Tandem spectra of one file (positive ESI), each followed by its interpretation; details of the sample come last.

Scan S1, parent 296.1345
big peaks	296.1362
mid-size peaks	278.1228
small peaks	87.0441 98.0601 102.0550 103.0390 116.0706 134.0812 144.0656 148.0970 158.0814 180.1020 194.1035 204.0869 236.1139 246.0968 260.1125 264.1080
Mass differences fit H2O to 278.1228, CH4O to 264.1080, 2 H2O to 260.1125, C6H12O6 to 116.0706. Ranked ion formulas (unconfirmed): C11H22NO8+ (score 0.88, explains 92%). Top candidate: [M+H]+ of C11H21NO8. Under C11H22NO8+: fragment formulas: 278.1228 C11H20NO7+, 264.1080 C10H18NO7+, 260.1125 C11H18NO6+, 246.0968 C10H16NO6+, 204.0869 C8H14NO5+, 180.1020 C10H14NO2+, 158.0814 C7H12NO3+, 148.0970 C6H14NO3+, 144.0656 C6H10NO3+, 134.0812 C5H12NO3+, 116.0706 C5H10NO2+, 103.0390 C4H7O3+, 102.0550 C4H8NO2+, 98.0601 C5H8NO+, 87.0441 C4H7O2+. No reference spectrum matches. Retention 0.7 min.

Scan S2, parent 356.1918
big peaks	85.0285 [C4H5O2+] 87.0442 [C4H7O2+] 97.0284 [C5H5O2+] 99.0442 [C5H7O2+] 111.0440 [C6H7O2+] 127.0391 [C6H7O3+] 129.0548 [C6H9O3+] 131.0705 [C6H11O3+] 145.0496 [C6H9O4+] 162.0765 [C6H12NO4+]
mid-size peaks	81.0337 [C5H5O+] 113.0599 [C6H9O2+] 126.0551 [C6H8NO2+] 136.0613 [C4H10NO4+] 139.0392 [C7H7O3+] 141.0547 [C7H9O3+] 225.0757 [C11H13O5+] 311.1234
Ion formula probably C14H30NO9+. Another ion of the same compound would help confirm this. Confidence 0.79. Retention 0.7 min.

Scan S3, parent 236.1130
big peaks	126.0550 [C6H8NO2+] 138.0550 [C7H8NO2+] 168.0657 [C8H10NO3+] 218.1022 [C9H16NO5+]
mid-size peaks	84.0445 [C4H6NO+] 96.0443 [C5H6NO+] 97.0285 [C5H5O2+] 98.0600 [C5H8NO+] 128.0706 [C6H10NO2+] 140.0706 [C7H10NO2+] 144.0655 [C6H10NO3+] 158.0812 [C7H12NO3+] 159.0654 [C7H11O4+] 182.0813 [C9H12NO3+] 186.0764 [C8H12NO4+] 200.0917 [C9H14NO4+] 204.0870 [C8H14NO5+] 236.1103 [C9H18NO6+ (precursor)]
Likely Methyl 2-acetamido-2-deoxy-glucopyranoside, COC1OC(CO)C(O)C(O)C1NC(C)=O or a close isomer (C9H17NO6, [M+H]+). Likely class: Organooxygen compounds. Confidence 0.75. Retention 0.7 min.

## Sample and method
Source given for the study: environmental samples
Instrument: Q Exactive
Extract: solid phase extraction (PPL), methanol
Material: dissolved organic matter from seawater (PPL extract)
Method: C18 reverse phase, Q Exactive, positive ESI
Dataset: Lab ETNP 2017 and 2018
Accession: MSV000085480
